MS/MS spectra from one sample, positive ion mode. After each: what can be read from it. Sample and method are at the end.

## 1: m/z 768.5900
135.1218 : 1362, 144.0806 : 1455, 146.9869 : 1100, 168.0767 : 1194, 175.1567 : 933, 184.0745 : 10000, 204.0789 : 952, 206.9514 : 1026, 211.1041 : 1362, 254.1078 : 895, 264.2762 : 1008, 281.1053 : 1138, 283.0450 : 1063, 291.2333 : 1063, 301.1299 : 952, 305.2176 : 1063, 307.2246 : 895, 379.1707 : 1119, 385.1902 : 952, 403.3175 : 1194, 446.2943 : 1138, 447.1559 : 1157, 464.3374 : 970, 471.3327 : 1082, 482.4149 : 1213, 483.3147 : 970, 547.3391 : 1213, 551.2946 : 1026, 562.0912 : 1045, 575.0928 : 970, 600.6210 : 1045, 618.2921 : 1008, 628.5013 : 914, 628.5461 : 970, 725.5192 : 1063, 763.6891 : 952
Ion formula probably C44H83NO7P+. Eluted at 557 s.

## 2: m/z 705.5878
74.0452 : 888, 98.9871 : 961, 99.1156 : 742, 104.1064 : 771 C5H14NO+, 109.1055 : 1063, 111.1246 : 859, 139.0735 : 946, 144.9621 : 771, 164.9345 : 757, 176.0785 : 728, 178.1154 : 888, 184.0755 : 10000 C12H10NO+, 185.0889 : 975, 190.1285 : 859, 221.1382 : 801, 229.9806 : 1048, 244.1340 : 728 C15H18NO2+, 267.2783 : 903 C17H35N2+, 286.1426 : 975, 292.1598 : 714, 313.2745 : 1106 C19H37O3+, 354.2520 : 903, 369.2113 : 757, 379.2051 : 801, 386.1775 : 757, 391.2842 : 728, 401.0328 : 786, 417.3251 : 771 C22H46N2O3P+, 434.2888 : 1077, 451.2924 : 801 C21H44N2O6P+, 516.2753 : 829, 524.2552 : 742, 525.3937 : 757, 610.4277 : 829, 663.4659 : 873, 703.4867 : 829
C39H82N2O6P+; most likely C39H81N2O6P as [M+H]+. No structure assigned. Class: Sphingolipids. Estimated probability 0.75. Eluted at 570 s.

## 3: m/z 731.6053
83.0937 : 1313, 97.0700 : 1059, 97.1032 : 911, 121.1141 : 630, 124.0964 : 684, 184.0749 : 10000 C12H10NO+, 186.0756 : 630, 200.0207 : 657, 204.0667 : 643, 212.1008 : 697, 249.1562 : 885, 250.1802 : 737 C15H24NO2+, 252.0797 : 643, 295.1736 : 697, 317.1521 : 657, 322.1347 : 751, 329.1546 : 724, 339.2801 : 643, 345.0257 : 791, 357.1678 : 710, 359.3161 : 737, 361.1648 : 630, 377.1977 : 791, 405.3064 : 697, 415.1137 : 751, 426.2440 : 657, 449.3549 : 697, 457.2820 : 764, 530.5397 : 657, 533.0656 : 697, 554.5111 : 858, 555.5853 : 737 C40H75+ loss of CH9N2O6P, 568.5593 : 657, 618.9075 : 858, 729.4110 : 764, 729.4916 : 778
Ion formula probably C41H84N2O6P+. Estimated probability 0.84. Eluted at 618 s.

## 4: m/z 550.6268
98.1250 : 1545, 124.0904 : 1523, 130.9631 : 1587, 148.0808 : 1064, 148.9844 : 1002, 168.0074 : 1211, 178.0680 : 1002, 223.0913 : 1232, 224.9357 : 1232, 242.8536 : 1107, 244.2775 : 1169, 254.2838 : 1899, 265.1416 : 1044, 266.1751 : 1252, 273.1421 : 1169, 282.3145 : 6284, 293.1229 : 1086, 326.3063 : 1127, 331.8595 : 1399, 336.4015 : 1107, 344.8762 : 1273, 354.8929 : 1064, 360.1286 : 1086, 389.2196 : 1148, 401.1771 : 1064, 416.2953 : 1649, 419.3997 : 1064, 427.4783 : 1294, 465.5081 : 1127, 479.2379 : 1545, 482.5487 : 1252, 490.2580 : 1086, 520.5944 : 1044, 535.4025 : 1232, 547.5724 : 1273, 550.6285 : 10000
Ion formula probably C38H80N+. Some main peaks are unassigned, so the spectrum may be mixed. Eluted at 688 s.

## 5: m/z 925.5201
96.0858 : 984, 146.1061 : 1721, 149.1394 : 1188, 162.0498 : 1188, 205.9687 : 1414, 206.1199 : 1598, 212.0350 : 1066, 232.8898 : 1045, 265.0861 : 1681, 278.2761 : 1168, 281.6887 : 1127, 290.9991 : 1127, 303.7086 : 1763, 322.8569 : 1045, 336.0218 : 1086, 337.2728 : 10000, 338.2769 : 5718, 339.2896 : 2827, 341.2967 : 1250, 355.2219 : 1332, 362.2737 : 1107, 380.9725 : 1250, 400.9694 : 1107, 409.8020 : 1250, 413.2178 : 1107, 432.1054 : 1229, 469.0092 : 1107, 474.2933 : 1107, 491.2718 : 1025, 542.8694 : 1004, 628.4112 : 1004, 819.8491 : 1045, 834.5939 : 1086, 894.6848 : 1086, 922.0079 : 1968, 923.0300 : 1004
[M+H]+ of C45H82O15P2; probably CCCCCC=CCC=CCCCCCCCC(=O)OCC(O)COP(=O)(O)OCC(O)COP(=O)(O)OCC(O)COC(=O)CCCCCCCC=CCC=CCCCCC or a near isomer. Eluted at 797 s.

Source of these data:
Instrument: maXis
Method: C18 reverse phase, ESI positive, maXis impact HD
Run type: pooled QC
Dataset: GF vs. SPF Mouse Duodenum
Tags: duodenum, bile acid, mice
